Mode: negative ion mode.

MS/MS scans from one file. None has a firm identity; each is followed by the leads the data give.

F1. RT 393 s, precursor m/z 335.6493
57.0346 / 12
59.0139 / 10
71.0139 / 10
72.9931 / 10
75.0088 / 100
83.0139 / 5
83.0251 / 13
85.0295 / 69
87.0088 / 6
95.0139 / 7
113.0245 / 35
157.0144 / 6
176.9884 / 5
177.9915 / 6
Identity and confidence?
Not annotated.

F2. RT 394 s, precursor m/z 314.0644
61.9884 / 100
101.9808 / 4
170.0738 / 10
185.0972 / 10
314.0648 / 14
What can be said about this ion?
Formula candidates: C9H17NO9P- (score 0.61, explains 60%).

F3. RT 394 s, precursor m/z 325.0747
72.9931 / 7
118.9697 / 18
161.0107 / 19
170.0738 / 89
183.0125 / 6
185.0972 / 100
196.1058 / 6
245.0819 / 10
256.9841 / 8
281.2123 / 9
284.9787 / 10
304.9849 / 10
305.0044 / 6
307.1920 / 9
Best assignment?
Formula candidates: C15H17O6S- (score 0.38, explains 46%).

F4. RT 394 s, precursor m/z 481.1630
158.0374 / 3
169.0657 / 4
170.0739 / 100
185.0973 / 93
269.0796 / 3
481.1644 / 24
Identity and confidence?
Ion formula probably C24H30ClO8-.

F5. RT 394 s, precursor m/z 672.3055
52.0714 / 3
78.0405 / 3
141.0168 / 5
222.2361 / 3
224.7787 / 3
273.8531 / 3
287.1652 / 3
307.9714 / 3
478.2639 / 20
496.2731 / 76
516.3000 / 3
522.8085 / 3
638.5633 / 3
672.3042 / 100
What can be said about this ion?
Ion C32H50NO12S-, likely [M-H]- of C32H51NO12S; structure open.
Ranked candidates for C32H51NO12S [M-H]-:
CC(CCC(=O)NCCS(=O)(=O)O)C1CCC2C3C(=O)CC4CCCCC4(C)C3CC(OC3OC(C(=O)O)C(O)C(O)C3O)C12C (in silico) 10%
something else 90%

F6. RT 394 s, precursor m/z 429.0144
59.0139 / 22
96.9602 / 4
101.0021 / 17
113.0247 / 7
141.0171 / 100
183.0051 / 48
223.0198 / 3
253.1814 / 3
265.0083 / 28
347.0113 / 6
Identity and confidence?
No annotation.

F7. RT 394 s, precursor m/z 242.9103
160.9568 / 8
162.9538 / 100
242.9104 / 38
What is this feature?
Ion formula probably C6H3Cl2O4S-. The selected precursor is its M+2 isotope peak.

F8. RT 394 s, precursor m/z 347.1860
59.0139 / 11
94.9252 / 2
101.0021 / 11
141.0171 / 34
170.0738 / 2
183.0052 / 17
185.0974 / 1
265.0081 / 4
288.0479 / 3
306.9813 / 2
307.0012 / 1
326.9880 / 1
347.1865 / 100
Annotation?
Ion formula probably C20H27O5-.

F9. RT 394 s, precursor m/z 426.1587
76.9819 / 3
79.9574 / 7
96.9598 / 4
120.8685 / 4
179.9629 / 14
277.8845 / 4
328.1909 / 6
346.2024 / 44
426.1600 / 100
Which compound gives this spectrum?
Ion formula probably C20H28NO7S-.
Ranked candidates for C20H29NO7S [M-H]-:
C=CC(=O)NC(C)(C)CC=C(C(=O)OS(=O)(=O)O)C12CC3CC(CC(O)(C3)C1)C2 46%
something else 54%

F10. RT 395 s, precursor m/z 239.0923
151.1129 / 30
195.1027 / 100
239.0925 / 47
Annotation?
[M-H]- of C12H16O5; a weak lead is CMPF, CCCc1oc(CCC(=O)O)c(C(=O)O)c1C or something close to it.
Ranked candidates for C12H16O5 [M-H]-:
CMPF, CCCc1oc(CCC(=O)O)c(C(=O)O)c1C 48%
3,4-dimethyl-5-carboxyethyl-2-furanpropanoic acid, Cc1c(CCC(=O)O)oc(CCC(=O)O)c1C 8%
2,5-dipropylfuran-3,4-dicarboxylic acid, CCCc1oc(CCC)c(C(=O)O)c1C(=O)O 8%
something else 36%

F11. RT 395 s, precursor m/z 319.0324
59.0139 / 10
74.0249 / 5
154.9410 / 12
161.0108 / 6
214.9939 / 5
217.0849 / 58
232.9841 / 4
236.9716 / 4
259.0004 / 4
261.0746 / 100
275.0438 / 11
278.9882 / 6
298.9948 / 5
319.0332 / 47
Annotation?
Precursor loses CO2 to 275.0438.

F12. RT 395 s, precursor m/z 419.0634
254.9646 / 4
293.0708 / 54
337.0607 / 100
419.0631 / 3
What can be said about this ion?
Ion formula probably C18H10F7N2O2-.

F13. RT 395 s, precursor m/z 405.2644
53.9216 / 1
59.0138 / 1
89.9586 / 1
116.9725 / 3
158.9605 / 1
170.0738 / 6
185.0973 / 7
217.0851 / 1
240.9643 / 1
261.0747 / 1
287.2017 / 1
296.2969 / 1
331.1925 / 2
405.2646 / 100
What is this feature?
Ion formula probably C24H37O5-.

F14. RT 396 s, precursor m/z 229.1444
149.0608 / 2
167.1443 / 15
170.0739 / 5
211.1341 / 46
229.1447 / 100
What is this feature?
[M-H]- of C12H22O4; a weak lead is Dodecanedioic acid, O=C(O)CCCCCCCCCCC(=O)O or something close to it. Likely class: Fatty Acyls.
Ranked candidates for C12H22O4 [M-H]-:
Dodecanedioic acid, O=C(O)CCCCCCCCCCC(=O)O 55%
something else 45%

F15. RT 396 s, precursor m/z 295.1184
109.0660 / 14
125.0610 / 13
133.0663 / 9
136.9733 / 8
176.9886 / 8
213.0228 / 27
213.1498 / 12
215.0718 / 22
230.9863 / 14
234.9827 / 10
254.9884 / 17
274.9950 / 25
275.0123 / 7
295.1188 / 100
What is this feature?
Ion C15H19O6-, likely [M-H]- of C15H20O6; structure open.
